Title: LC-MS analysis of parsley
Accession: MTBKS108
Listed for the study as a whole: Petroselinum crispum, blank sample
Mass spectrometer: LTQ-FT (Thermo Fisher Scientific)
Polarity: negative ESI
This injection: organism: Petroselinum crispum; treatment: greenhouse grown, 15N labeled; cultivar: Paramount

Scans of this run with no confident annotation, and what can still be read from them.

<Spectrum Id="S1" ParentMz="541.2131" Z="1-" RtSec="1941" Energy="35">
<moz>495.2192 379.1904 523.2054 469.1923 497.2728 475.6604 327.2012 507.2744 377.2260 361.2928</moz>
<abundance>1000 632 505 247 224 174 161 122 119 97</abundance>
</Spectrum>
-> Ranked ion formulas (unconfirmed): C30H32F3N2O2S-, score 0.44.

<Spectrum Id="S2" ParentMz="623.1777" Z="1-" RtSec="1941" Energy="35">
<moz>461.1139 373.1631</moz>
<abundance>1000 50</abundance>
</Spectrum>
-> Ranked ion formulas (unconfirmed): C24H35N2O15S-, score 0.28.

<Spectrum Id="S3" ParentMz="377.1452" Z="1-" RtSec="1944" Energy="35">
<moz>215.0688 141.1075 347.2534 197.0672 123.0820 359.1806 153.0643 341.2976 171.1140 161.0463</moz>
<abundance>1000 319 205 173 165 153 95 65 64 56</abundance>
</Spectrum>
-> Unknown.

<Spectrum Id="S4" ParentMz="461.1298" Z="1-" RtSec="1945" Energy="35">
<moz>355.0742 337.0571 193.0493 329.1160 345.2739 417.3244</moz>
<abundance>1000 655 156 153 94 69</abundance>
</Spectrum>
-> No annotation.

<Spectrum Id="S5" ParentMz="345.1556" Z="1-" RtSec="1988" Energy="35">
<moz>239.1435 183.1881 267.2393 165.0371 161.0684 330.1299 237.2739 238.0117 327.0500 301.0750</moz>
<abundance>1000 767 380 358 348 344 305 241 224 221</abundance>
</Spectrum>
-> Best ion formula, uncertain: C16H25O8-. Another ion of the same compound would help confirm this. Some main peaks are unassigned, so the spectrum may be mixed.

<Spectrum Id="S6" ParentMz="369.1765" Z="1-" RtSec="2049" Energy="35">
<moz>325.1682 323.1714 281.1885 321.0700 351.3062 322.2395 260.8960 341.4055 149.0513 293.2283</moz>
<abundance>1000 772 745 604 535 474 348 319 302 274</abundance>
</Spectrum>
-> Losses from the precursor: CH2O2 to 323.1714.

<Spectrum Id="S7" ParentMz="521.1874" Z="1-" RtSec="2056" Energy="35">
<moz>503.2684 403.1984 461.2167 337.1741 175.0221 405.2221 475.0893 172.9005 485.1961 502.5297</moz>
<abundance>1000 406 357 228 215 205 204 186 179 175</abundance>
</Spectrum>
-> Best ion formula, uncertain: C22H33O14-. Some main peaks are unassigned, so the spectrum may be mixed.

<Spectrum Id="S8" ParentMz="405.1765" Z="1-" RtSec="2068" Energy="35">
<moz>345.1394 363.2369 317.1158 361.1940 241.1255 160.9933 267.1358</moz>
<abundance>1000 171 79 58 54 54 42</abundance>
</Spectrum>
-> Best ion formula, uncertain: C18H29O10-. This scan alone may not settle the call. Some main peaks are unassigned, so the spectrum may be mixed.

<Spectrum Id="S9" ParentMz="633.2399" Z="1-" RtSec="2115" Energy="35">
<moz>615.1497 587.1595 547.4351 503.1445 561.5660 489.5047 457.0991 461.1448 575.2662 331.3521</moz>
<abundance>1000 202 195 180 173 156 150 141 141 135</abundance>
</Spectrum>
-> Best ion formula, uncertain: C28H41O16-. This scan alone may not settle the call. Some main peaks are unassigned, so the spectrum may be mixed.

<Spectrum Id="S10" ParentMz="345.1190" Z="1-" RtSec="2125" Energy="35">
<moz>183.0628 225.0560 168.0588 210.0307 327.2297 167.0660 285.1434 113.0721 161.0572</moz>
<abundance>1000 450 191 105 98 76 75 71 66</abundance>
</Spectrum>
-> Best ion formula, uncertain: C15H21O9-. Some main peaks are unassigned, so the spectrum may be mixed.

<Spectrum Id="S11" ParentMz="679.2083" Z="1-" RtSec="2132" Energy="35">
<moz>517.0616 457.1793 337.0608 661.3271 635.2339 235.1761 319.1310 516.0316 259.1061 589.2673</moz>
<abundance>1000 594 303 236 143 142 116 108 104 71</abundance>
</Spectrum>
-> Ranked ion formulas (unconfirmed): C33H35N4O10S-, score 0.11.

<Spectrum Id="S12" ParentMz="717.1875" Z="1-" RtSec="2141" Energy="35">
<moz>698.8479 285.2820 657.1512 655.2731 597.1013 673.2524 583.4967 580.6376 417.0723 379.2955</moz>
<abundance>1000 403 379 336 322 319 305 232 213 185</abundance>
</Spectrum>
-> Best ion formula, uncertain: C30H37O20-. Some main peaks are unassigned, so the spectrum may be mixed.

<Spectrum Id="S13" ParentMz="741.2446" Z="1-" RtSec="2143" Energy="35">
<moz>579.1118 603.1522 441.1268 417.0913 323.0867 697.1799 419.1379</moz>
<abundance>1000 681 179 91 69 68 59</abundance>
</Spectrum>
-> No confident match or formula.

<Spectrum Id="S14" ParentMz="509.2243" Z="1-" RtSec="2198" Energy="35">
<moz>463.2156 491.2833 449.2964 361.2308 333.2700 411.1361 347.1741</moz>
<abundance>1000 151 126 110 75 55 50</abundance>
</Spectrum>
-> Best ion formula, uncertain: C22H37O13-.

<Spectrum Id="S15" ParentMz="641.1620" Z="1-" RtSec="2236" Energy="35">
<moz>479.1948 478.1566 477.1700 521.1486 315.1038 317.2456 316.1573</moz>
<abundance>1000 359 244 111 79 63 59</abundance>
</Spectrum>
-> Best ion formula, uncertain: C28H31O17-. What was isolated is the M+2 isotope of that ion.

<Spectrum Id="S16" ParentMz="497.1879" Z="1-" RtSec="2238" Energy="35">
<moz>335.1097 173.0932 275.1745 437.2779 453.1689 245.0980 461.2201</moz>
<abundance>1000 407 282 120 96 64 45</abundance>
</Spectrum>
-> Ranked ion formulas (unconfirmed): C21H29N4O10-, score 0.11; C23H34N2O6PS-, score 0.11.

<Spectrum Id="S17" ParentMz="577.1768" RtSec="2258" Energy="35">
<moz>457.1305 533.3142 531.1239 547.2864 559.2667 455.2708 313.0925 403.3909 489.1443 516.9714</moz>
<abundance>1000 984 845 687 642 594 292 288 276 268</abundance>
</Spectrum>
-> Best ion formula, uncertain: C24H33O16-. Some main peaks are unassigned, so the spectrum may be mixed.

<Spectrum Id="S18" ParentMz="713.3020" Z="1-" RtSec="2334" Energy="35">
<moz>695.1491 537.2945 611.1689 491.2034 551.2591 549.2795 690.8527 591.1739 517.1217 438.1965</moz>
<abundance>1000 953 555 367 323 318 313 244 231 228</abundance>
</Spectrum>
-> Best ion formula, uncertain: C34H49O16-. Some main peaks are unassigned, so the spectrum may be mixed.

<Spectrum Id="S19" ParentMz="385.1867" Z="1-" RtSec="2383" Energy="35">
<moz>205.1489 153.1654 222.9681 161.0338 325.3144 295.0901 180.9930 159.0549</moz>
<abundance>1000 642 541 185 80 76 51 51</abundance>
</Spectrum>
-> Best ion formula, uncertain: C19H29O8-. Another ion of the same compound would help confirm this. Some main peaks are unassigned, so the spectrum may be mixed.

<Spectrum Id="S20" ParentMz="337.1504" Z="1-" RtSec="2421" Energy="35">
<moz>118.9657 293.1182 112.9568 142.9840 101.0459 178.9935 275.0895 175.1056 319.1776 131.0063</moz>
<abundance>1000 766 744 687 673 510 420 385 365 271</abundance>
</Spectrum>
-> Best ion formula, uncertain: C14H25O9-. Some main peaks are unassigned, so the spectrum may be mixed.

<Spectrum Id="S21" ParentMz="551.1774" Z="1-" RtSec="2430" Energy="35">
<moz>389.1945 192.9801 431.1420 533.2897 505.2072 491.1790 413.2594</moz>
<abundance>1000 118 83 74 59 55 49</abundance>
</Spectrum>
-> No confident match or formula.

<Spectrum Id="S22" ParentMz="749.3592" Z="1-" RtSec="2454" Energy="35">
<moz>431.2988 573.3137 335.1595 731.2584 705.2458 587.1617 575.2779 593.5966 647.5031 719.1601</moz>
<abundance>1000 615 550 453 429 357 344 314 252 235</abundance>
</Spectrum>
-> Ranked ion formulas (unconfirmed): C29H58N4O16P-, score 0.15.

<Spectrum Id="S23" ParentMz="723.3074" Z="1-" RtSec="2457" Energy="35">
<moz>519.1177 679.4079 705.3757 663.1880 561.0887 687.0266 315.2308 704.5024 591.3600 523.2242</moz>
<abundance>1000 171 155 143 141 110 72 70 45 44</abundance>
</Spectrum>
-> Best ion formula, uncertain: C32H51O18-.

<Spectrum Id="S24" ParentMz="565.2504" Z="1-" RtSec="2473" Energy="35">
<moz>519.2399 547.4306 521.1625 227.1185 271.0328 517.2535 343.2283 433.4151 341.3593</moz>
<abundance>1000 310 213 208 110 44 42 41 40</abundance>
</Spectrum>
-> Best ion formula, uncertain: C25H41O14-.

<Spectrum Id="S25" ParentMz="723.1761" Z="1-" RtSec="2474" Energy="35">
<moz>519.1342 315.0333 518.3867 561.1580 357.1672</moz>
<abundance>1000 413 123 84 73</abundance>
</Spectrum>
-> Ranked ion formulas (unconfirmed): C26H36N4O18P-, score 0.24.

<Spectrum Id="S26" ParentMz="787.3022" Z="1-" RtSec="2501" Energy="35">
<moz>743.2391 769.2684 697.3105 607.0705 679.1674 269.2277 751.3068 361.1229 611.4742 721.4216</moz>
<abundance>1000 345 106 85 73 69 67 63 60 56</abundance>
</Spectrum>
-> Best ion formula, uncertain: C36H51O19-. (p = 0.54)

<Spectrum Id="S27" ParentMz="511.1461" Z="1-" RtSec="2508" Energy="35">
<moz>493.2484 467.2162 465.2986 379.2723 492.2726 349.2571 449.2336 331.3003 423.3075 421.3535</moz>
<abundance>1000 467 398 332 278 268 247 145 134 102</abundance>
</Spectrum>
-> Best ion formula, uncertain: C23H27O13-. Some main peaks are unassigned, so the spectrum may be mixed.

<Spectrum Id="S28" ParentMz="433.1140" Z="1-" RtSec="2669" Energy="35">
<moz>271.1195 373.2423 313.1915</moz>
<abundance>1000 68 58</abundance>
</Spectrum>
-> Ranked ion formulas (unconfirmed): C21H21O10-, score 0.82; C22H25O5S2-, score 0.10. If right, neutral C21H22O10, [M-H]-.

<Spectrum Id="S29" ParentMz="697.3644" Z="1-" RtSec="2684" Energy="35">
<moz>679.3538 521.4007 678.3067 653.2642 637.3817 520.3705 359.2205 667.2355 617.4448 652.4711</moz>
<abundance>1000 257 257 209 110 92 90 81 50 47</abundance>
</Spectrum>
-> Losses from the precursor: H2O to 679.3538. Ranked ion formulas (unconfirmed): C37H53N4O7S-, score 0.13.

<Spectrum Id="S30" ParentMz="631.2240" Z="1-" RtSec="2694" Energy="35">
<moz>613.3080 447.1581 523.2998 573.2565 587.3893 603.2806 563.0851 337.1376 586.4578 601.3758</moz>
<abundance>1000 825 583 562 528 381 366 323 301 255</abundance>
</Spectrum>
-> Best ion formula, uncertain: C28H39O16-. Some main peaks are unassigned, so the spectrum may be mixed.

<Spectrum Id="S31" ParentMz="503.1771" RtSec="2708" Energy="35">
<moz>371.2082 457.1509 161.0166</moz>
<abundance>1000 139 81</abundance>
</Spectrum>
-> Unassigned. The spectrum may be mixed.

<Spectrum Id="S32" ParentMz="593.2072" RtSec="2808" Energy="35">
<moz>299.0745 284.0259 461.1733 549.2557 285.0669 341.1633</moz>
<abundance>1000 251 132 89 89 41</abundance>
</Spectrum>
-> Ranked ion formulas (unconfirmed): C19H38N4O15P-, score 0.08. The spectrum may be mixed.

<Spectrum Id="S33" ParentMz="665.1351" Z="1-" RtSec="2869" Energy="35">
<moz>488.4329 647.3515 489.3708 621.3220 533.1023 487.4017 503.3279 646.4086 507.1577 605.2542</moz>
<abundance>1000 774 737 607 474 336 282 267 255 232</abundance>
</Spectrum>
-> Best ion formula, uncertain: C29H29O18-. Some main peaks are unassigned, so the spectrum may be mixed.

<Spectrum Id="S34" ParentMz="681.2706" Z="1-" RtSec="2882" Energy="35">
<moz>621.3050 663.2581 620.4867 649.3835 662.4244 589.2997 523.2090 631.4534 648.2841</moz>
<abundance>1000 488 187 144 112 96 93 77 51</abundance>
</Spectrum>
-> No confident match or formula.
